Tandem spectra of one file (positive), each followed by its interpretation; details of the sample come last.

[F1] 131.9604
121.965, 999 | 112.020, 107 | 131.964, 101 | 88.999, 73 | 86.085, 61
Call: Likely inorganic or metal-containing ion. This scan alone may not settle the call. Confidence 0.77. Retention 808 s.

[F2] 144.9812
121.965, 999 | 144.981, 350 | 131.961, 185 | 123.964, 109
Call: Likely inorganic or metal-containing ion. Confidence 0.80. Retention 808 s.

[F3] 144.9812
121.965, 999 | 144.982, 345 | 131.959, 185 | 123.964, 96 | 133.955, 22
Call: Likely inorganic or metal-containing ion. Confidence 0.80. Retention 809 s.

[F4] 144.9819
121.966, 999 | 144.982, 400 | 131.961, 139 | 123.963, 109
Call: Likely inorganic or metal-containing ion. Confidence 0.80. Retention 809 s.

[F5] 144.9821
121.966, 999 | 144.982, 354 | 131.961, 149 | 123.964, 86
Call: Likely inorganic or metal-containing ion. Confidence 0.80. Retention 810 s.

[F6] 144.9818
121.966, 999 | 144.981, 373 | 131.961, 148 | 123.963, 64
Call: Likely inorganic or metal-containing ion. Confidence 0.80. Retention 811 s.

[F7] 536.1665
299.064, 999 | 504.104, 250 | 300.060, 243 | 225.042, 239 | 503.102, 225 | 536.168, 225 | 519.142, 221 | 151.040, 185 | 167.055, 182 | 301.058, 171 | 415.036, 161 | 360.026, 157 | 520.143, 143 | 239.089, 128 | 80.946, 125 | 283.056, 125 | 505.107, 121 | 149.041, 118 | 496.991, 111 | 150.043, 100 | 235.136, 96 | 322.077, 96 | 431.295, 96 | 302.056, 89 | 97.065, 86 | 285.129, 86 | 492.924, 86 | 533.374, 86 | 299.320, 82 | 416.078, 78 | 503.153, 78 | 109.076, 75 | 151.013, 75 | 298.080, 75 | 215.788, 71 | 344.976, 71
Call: Likely siloxane background ion. This scan alone may not settle the call. Confidence 0.93. Retention 811 s.

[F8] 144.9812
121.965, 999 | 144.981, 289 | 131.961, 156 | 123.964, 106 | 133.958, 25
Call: Likely inorganic or metal-containing ion. Confidence 0.80. Retention 811 s.

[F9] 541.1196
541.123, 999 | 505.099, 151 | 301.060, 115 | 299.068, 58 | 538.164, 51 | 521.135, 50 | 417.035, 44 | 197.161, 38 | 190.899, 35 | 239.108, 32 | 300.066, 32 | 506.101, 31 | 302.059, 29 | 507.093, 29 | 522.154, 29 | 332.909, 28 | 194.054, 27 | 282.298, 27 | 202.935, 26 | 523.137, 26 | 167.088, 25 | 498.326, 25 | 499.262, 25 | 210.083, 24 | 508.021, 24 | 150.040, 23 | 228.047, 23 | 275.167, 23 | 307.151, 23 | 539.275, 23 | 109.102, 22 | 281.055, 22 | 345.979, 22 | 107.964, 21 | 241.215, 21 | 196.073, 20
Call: Neutral losses: 2 H2O to 505.099. Retention 812 s.

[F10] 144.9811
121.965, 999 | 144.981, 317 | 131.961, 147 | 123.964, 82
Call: Likely inorganic or metal-containing ion. Confidence 0.80. Retention 812 s.

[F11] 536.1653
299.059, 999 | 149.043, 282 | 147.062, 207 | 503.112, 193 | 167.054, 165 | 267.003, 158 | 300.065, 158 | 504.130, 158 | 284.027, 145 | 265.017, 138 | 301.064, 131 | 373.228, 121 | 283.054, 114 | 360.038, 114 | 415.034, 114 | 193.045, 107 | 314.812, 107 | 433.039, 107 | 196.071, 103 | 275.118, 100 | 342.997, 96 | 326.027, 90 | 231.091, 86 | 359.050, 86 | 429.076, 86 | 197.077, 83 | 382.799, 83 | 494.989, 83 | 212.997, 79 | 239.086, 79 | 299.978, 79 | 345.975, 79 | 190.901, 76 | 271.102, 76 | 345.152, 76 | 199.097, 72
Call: Likely siloxane background ion. This scan alone may not settle the call. Confidence 0.93. Retention 813 s.

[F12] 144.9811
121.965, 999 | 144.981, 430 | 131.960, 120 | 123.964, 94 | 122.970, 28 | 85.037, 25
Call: Likely inorganic or metal-containing ion. Confidence 0.80. Retention 813 s.

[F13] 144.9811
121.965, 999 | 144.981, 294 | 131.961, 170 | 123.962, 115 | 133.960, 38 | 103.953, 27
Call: Likely inorganic or metal-containing ion. Confidence 0.80. Retention 814 s.

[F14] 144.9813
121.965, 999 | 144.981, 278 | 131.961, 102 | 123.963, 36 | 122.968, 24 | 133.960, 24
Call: Likely inorganic or metal-containing ion. Confidence 0.80. Retention 815 s.

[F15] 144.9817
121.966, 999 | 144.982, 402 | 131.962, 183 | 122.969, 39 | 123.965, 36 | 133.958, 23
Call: Likely inorganic or metal-containing ion. Confidence 0.80. Retention 815 s.

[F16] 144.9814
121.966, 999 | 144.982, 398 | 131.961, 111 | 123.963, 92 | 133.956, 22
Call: Likely inorganic or metal-containing ion. Confidence 0.80. Retention 816 s.

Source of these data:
Organism or sample type: Citrus medica
Mass spectrometer: maXis 4G
Preparation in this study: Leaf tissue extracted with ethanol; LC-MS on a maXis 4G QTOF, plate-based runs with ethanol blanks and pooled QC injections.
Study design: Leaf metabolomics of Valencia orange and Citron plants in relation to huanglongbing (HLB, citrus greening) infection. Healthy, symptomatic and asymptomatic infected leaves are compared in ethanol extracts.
Material: leaf
Extract: ethanol
Strain: Citron
Dataset: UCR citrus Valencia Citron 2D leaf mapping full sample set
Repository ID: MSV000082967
